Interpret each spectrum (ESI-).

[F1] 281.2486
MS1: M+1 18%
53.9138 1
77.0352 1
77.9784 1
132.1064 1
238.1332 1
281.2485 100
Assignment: Tentative composition C18H33O2-. Observed at 7.9 min. Energy setting: 40.

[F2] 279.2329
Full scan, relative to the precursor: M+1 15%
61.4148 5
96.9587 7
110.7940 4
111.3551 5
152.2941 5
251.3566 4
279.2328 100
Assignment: The ion is C18H31O2-. May be an in-source fragment. Observed at 7.9 min. Energy setting: 40.

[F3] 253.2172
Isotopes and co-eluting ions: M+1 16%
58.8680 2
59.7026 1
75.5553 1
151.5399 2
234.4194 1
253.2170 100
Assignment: Tentative composition C16H29O2-. This scan alone may not settle the call. Observed at 8.0 min. Energy setting: 40.

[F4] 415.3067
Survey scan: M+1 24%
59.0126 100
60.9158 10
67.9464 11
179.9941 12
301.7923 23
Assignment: Tentative composition C23H43O6-. Observed at 8.0 min. Energy setting: 40.

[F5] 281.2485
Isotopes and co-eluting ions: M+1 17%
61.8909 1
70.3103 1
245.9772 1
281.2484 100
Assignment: Tentative composition C18H33O2-. This scan alone may not settle the call. Observed at 8.0 min. Energy setting: 40.

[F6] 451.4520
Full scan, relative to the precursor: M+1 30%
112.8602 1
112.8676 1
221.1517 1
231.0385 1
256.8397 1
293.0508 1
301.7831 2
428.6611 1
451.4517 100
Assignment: Tentative composition C30H59O2-. This scan alone may not settle the call. Observed at 8.0 min. Energy setting: 40.

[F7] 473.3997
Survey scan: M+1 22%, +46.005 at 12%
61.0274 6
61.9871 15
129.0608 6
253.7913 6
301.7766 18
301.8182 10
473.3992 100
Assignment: Tentative composition C31H53O3-. This scan alone may not settle the call. Observed at 8.0 min. Energy setting: 40.

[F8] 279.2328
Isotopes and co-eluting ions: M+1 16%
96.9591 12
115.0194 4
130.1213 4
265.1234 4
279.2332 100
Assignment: Tentative composition C18H31O2-. May be an in-source fragment. Observed at 8.0 min. Energy setting: 40.

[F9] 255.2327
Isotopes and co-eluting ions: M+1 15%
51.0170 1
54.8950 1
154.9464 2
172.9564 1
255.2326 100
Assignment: Tentative composition C16H31O2-. Observed at 8.0 min. Energy setting: 40.

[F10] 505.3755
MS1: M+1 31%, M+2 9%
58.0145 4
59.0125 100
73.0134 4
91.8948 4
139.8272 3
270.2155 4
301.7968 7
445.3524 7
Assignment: Tentative composition C27H53O8-. This scan alone may not settle the call. Observed at 8.0 min. Energy setting: 40.

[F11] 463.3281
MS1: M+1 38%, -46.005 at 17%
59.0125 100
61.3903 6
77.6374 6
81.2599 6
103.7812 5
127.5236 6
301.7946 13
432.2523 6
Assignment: Tentative composition C24H47O8-. This scan alone may not settle the call. Observed at 8.0 min. Energy setting: 40.

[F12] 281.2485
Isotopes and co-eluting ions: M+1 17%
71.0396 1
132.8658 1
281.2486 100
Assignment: Tentative composition C18H33O2-. This scan alone may not settle the call. Observed at 8.1 min. Energy setting: 40.

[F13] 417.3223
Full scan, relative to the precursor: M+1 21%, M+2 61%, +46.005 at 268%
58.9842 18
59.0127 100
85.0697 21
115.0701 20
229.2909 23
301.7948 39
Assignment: Tentative composition C23H45O6-. Much of the strong signal is not assigned to this ion. Observed at 8.1 min. Energy setting: 40.

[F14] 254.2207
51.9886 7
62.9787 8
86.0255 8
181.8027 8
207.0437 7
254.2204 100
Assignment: Tentative composition C16H29O2-. What was isolated is the M+1 isotope of that ion. Observed at 8.1 min. Energy setting: 40.

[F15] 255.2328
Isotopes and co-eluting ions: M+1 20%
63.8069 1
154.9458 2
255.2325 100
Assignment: Tentative composition C16H31O2-. This scan alone may not settle the call. Observed at 8.1 min. Energy setting: 40.

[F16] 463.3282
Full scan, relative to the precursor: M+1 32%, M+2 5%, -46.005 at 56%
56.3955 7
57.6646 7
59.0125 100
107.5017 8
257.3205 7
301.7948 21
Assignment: Tentative composition C24H47O8-. This scan alone may not settle the call. Observed at 8.1 min. Energy setting: 40.

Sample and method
Mass spectrometer: Thermo Q Exactive HF hybrid Orbitrap
Run type: blank
Dataset: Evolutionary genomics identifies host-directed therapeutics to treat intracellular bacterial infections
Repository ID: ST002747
